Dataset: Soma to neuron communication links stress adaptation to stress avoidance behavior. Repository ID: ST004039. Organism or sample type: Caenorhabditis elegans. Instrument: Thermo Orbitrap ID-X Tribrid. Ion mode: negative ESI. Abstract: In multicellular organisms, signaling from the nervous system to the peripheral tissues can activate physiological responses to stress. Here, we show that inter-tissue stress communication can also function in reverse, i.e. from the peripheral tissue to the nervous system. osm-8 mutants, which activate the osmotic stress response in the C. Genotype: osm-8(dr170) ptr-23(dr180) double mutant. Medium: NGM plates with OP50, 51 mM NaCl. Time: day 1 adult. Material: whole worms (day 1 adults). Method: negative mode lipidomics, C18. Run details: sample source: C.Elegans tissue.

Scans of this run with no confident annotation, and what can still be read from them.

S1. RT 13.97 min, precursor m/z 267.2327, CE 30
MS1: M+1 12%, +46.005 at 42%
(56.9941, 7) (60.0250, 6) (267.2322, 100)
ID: Composition C17H31O2-; not identified further. May be an in-source fragment.

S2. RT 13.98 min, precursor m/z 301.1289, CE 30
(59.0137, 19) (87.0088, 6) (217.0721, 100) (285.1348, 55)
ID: Ion formula probably C14H21O7-. A better scan would help confirm this. Estimated probability 0.86. The spectrum may be mixed.
Peak formulas, by exact mass: 217.0721 = C9H13O6- | 87.0088 = C3H3O3- | 59.0137 = C2H3O2-

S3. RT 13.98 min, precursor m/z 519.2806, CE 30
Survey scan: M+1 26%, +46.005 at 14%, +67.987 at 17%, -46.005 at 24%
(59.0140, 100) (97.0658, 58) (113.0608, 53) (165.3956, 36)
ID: Ion formula probably C25H43O11-. Another ion of the same compound would help confirm this. Estimated probability 0.83.
Peak formulas, by exact mass: 113.0608 = C6H9O2- | 97.0658 = C6H9O- | 59.0140 = C2H3O2-

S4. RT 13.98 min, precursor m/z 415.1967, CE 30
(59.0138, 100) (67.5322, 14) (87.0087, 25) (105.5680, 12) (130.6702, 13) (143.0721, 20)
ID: Ion formula probably C20H31O9-. Estimated probability 0.71. The spectrum may be mixed.
Peak formulas, by exact mass: 143.0721 = C7H11O3- | 87.0087 = C3H3O3- | 59.0138 = C2H3O2-

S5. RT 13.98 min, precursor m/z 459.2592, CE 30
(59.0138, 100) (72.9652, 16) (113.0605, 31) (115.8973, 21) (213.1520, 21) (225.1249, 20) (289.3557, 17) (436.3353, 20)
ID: Ion formula probably C23H39O9-. Estimated probability 0.59. The spectrum may be mixed.
Peak formulas, by exact mass: 113.0605 = C6H9O2- | 59.0138 = C2H3O2-

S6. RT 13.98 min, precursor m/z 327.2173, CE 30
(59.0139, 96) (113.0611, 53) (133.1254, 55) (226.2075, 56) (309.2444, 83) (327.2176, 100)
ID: Ion formula probably C18H31O5-. A better scan would help confirm this. The spectrum may be mixed.

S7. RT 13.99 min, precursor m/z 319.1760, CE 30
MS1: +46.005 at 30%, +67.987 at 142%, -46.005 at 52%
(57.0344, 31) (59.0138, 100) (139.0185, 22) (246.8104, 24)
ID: Ion formula probably C15H27O7-. Estimated probability 0.86.
Peak formulas, by exact mass: 59.0138 = C2H3O2- | 57.0344 = C3H5O-

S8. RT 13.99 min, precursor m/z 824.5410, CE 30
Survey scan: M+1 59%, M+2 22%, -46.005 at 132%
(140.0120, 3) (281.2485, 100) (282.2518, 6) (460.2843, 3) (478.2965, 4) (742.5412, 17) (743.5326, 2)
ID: Ion formula probably C43H80NNaO10P-. Another ion of the same compound would help confirm this. Estimated probability 0.76.
Peak formulas, by exact mass: 281.2485 = C18H33O2-

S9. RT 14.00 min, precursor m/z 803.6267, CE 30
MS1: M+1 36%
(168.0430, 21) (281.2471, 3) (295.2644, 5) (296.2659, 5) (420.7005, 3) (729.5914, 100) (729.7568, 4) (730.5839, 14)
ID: Ion C44H88N2O8P-, likely [M+CH3COO]- of C42H85N2O6P; structure open. Class: Sphingolipids. Estimated probability 0.74.
Peak formulas, by exact mass: 729.5914 = C41H82N2O6P- | 295.2644 = C19H35O2- | 168.0430 = C4H11NO4P-

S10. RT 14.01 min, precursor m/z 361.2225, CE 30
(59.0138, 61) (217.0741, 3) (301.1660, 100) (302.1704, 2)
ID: Composition C18H33O7-; not identified further. A better scan would help confirm this. Estimated probability 0.96. The spectrum may be mixed.
Peak formulas, by exact mass: 301.1660 = C15H25O6- | 59.0138 = C2H3O2-

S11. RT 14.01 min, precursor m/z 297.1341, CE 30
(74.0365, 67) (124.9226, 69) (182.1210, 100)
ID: Ion formula probably C15H21O6-. A better scan would help confirm this. The spectrum may be mixed.

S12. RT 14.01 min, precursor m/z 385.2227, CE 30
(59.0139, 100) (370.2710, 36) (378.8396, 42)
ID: Ion formula probably C20H33O7-. Estimated probability 0.90. The spectrum may be mixed.
Peak formulas, by exact mass: 59.0139 = C2H3O2-

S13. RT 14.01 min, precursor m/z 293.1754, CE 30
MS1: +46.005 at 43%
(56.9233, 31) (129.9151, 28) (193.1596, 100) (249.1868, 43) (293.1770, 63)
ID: Ion C17H25O4-, likely [M-H]- of C17H26O4; structure open. Estimated probability 0.82.
Peak formulas, by exact mass: 293.1770 = C17H25O4- (precursor) | 249.1868 = C16H25O2- | 193.1596 = C13H21O-

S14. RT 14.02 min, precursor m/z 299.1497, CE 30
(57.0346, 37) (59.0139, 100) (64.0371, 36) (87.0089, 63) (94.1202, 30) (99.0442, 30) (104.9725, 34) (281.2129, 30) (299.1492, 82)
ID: Ion formula probably C15H23O6-. A better scan would help confirm this. Estimated probability 0.90. The spectrum may be mixed.
Peak formulas, by exact mass: 299.1492 = C15H23O6- (precursor) | 99.0442 = C5H7O2- | 87.0089 = C3H3O3- | 59.0139 = C2H3O2- | 57.0346 = C3H5O-

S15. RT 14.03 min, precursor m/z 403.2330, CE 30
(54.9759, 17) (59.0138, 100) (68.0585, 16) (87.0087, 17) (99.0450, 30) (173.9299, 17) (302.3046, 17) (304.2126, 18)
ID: Composition C20H35O8-; not identified further. A better scan would help confirm this. Estimated probability 0.95. The spectrum may be mixed.
Peak formulas, by exact mass: 99.0450 = C5H7O2- | 87.0087 = C3H3O3- | 59.0138 = C2H3O2-

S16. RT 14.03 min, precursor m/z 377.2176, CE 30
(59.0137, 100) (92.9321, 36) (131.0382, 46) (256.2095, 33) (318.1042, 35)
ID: Ion formula probably C18H33O8-. Some main peaks are unassigned, so the spectrum may be mixed. The spectrum may be mixed.

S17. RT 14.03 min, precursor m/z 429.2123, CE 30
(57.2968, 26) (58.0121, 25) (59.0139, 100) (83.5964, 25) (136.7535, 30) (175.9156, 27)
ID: Ion formula probably C21H33O9-. A better scan would help confirm this. Some main peaks are unassigned, so the spectrum may be mixed. The spectrum may be mixed.

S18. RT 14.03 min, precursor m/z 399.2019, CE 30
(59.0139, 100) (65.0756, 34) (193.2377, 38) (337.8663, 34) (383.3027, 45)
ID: Ion formula probably C20H31O8-. Some main peaks are unassigned, so the spectrum may be mixed. The spectrum may be mixed.

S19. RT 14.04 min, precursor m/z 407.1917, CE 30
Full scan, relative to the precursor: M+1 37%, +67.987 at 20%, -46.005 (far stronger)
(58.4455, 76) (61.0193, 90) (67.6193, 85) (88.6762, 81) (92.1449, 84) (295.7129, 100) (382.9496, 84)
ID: Ion formula probably C18H31O10-. A better scan would help confirm this. Some main peaks are unassigned, so the spectrum may be mixed.
